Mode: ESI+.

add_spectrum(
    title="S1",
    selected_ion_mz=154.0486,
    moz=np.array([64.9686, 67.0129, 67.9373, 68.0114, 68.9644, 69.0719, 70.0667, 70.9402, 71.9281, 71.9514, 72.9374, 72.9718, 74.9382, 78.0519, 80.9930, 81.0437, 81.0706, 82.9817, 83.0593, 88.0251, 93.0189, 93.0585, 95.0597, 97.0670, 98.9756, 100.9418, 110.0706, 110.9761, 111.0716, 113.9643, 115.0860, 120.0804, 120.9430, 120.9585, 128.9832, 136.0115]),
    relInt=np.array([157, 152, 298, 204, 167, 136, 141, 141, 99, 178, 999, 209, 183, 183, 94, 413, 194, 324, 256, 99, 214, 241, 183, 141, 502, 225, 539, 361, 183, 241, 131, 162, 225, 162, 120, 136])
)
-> No formula scored well. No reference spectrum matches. It comes off at 0.9 min.

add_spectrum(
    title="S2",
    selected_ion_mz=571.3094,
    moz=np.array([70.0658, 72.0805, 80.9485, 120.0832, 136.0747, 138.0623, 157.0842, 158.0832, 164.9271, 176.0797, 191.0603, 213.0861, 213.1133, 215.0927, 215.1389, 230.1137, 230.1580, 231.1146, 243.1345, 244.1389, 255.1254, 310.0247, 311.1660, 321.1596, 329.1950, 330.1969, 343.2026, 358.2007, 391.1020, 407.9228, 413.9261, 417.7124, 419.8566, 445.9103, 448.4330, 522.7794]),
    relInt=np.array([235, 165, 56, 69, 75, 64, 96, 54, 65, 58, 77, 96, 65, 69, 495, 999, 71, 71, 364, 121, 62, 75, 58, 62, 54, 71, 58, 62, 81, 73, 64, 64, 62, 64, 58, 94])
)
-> Fragments with one fitting formula: 72.0805 C4H10N+, 70.0658 C4H8N+. No formula scored well. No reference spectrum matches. It comes off at 2.2 min.

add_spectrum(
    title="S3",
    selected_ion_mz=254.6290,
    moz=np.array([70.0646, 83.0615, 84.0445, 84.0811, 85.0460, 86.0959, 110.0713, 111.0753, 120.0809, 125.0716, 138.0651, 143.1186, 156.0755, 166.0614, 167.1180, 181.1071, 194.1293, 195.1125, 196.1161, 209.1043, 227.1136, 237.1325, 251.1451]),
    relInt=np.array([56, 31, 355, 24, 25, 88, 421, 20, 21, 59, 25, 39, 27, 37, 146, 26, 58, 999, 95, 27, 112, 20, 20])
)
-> No formula scored well. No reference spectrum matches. It comes off at 1.0 min.

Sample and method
Source: Penicillium solitum
Acquired on: impact
Preparation in this study: Fungi grown alone on cheese curd agar; UPLC C18 gradient 10-100% acetonitrile over 12 min, held at 100% for 2 min; MS2 on qTOF (Bruker impact).
Treatment: monoculture (no partner)
Strain: 12
Medium: cheese curd agar
Data set: Fungi IKproject pooledbiologicalreplicates MS2
Repository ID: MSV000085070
